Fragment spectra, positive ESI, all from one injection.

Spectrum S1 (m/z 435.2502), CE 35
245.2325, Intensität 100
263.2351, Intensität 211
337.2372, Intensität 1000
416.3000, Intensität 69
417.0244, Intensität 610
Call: A weak lead: LPA 18:2, C21H39O7P, [M+H]+. A better scan would help confirm this. (p = 0.68). It comes off at 34.4 min.
Peak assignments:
  263.2351 = C18H31O+
  337.2372 = C20H33O4+ (loss of CH7O3P)

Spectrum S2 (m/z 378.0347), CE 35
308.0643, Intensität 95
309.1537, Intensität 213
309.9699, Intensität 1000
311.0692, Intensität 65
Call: Reads as inorganic or metal-containing ion. A better scan would help confirm this. (p = 0.78). It comes off at 34.4 min.

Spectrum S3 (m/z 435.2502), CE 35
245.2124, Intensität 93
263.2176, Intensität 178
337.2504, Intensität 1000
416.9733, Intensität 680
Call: A weak lead: LPA 18:2, C21H39O7P, [M+H]+. A better scan would help confirm this. (p = 0.68). It comes off at 34.4 min.
Peak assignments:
  245.2124 = C14H29O3+
  337.2504 = C17H38O4P+ (loss of C4H2O3)

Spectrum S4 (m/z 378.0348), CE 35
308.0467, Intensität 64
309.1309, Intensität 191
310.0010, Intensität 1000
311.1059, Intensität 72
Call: Reads as inorganic or metal-containing ion. A better scan would help confirm this. (p = 0.78). It comes off at 34.4 min.

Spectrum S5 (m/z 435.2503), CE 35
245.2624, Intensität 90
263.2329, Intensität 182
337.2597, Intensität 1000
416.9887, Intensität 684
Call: Best ion formula, uncertain: C21H40O7P+. A better scan would help confirm this. It comes off at 34.5 min.

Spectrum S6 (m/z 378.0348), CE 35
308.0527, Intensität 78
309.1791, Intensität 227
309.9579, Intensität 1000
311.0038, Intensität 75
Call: Reads as inorganic or metal-containing ion. A better scan would help confirm this. (p = 0.78). It comes off at 34.5 min.

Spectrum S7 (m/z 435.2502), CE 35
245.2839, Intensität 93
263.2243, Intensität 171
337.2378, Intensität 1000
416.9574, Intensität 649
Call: Likely the lipid LPA 18:2 (C21H39O7P, [M+H]+). A better scan would help confirm this. (p = 0.71). It comes off at 34.5 min.
Peak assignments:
  263.2243 = C14H31O4+
  337.2378 = C20H33O4+ (loss of CH7O3P)

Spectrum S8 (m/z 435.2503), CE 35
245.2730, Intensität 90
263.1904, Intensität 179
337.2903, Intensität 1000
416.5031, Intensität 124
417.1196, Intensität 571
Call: Best ion formula, uncertain: C21H40O7P+. A better scan would help confirm this. Much of the strong signal is not assigned to this ion. It comes off at 34.5 min.

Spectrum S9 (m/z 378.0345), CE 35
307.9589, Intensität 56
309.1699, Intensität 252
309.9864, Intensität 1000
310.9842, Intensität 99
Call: Reads as inorganic or metal-containing ion. (p = 0.65). It comes off at 34.5 min.

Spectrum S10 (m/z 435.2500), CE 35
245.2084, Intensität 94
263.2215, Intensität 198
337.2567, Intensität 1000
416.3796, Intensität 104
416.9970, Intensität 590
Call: Best ion formula, uncertain: C21H40O7P+. A better scan would help confirm this. It comes off at 34.6 min.

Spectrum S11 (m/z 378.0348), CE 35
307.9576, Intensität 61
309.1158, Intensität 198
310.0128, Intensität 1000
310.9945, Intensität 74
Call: Reads as inorganic or metal-containing ion. A better scan would help confirm this. (p = 0.78). It comes off at 34.6 min.

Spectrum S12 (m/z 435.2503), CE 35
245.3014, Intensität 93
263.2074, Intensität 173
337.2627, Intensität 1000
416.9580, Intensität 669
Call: Best ion formula, uncertain: C21H40O7P+. A better scan would help confirm this. Much of the strong signal is not assigned to this ion. It comes off at 34.6 min.

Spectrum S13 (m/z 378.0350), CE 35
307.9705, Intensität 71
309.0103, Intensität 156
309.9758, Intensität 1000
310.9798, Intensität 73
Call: Reads as inorganic or metal-containing ion. A better scan would help confirm this. (p = 0.78). It comes off at 34.6 min.

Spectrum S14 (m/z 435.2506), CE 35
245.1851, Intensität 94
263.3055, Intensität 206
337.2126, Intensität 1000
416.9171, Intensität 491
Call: Likely the lipid LPA 18:2 (C21H39O7P, [M+H]+). A better scan would help confirm this. (p = 0.71). It comes off at 34.6 min.
Peak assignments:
  337.2126 = C16H34O5P+ (loss of C5H6O2)

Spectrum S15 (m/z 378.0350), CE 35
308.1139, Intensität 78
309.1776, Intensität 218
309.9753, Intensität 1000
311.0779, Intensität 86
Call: Reads as inorganic or metal-containing ion. A better scan would help confirm this. (p = 0.78). It comes off at 34.6 min.

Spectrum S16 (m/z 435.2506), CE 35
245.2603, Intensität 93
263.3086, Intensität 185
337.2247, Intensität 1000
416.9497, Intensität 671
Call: Best ion formula, uncertain: C21H40O7P+. A better scan would help confirm this. It comes off at 34.6 min.

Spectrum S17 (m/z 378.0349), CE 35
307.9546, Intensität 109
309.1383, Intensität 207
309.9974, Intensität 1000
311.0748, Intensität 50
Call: Reads as inorganic or metal-containing ion. A better scan would help confirm this. (p = 0.78). It comes off at 34.7 min.

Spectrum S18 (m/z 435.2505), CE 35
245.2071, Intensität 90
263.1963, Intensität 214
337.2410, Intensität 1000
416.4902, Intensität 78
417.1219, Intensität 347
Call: Best ion formula, uncertain: C21H40O7P+. A better scan would help confirm this. Much of the strong signal is not assigned to this ion. It comes off at 34.7 min.

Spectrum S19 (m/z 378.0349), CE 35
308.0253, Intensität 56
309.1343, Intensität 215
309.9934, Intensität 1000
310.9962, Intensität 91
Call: Reads as inorganic or metal-containing ion. A better scan would help confirm this. (p = 0.78). It comes off at 34.7 min.

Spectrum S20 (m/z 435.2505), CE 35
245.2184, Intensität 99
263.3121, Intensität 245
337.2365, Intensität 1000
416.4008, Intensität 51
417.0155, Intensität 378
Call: Likely the lipid LPA 18:2 (C21H39O7P, [M+H]+). A better scan would help confirm this. (p = 0.71). It comes off at 34.7 min.
Peak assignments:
  337.2365 = C20H33O4+ (loss of CH7O3P)

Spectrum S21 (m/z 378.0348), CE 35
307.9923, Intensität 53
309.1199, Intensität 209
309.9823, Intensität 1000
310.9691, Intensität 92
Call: Reads as inorganic or metal-containing ion. (p = 0.65). It comes off at 34.7 min.

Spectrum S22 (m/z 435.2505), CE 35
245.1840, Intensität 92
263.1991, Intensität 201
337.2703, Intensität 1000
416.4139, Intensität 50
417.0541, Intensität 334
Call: Best ion formula, uncertain: C21H40O7P+. A better scan would help confirm this. Much of the strong signal is not assigned to this ion. It comes off at 34.7 min.

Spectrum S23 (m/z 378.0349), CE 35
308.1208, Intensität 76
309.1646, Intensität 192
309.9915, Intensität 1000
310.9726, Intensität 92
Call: Reads as inorganic or metal-containing ion. A better scan would help confirm this. (p = 0.78). It comes off at 34.8 min.

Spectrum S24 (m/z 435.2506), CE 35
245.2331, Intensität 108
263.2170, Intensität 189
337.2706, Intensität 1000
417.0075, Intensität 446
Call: Likely the lipid LPA 18:2 (C21H39O7P, [M+H]+). (p = 0.74). It comes off at 34.8 min.
Peak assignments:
  337.2706 = C21H37O3+ (loss of H3PO4)

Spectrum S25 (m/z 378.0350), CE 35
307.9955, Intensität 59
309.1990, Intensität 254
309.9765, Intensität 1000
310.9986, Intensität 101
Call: Reads as inorganic or metal-containing ion. A better scan would help confirm this. (p = 0.78). It comes off at 34.8 min.

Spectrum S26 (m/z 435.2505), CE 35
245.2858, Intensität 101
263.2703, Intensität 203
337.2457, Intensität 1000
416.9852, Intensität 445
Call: Best ion formula, uncertain: C21H40O7P+. A better scan would help confirm this. Much of the strong signal is not assigned to this ion. It comes off at 34.8 min.

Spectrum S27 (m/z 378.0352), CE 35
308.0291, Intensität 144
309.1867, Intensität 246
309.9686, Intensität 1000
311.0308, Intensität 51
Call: Reads as inorganic or metal-containing ion. A better scan would help confirm this. (p = 0.78). It comes off at 34.8 min.

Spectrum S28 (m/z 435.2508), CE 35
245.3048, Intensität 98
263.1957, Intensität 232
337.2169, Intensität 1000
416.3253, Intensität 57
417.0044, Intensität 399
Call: Likely the lipid LPA 18:2 (C21H39O7P, [M+H]+). A better scan would help confirm this. (p = 0.71). It comes off at 34.8 min.
Peak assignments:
  337.2169 = C16H34O5P+ (loss of C5H6O2)

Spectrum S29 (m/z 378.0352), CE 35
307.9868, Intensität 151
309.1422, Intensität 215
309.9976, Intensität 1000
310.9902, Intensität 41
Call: Reads as inorganic or metal-containing ion. A better scan would help confirm this. (p = 0.78). It comes off at 34.9 min.

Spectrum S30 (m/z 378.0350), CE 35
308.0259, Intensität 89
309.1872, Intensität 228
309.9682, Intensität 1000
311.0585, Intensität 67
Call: Reads as inorganic or metal-containing ion. A better scan would help confirm this. (p = 0.78). It comes off at 34.9 min.

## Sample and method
Listed for the study as a whole: Jatropha curcas, blank sample
Instrument: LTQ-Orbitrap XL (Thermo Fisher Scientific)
Run details: dev stage: stage 4; isolate: KDRI2022_SE15_JC0004; organism: Jatropha curcas; tissue: fruit
Title: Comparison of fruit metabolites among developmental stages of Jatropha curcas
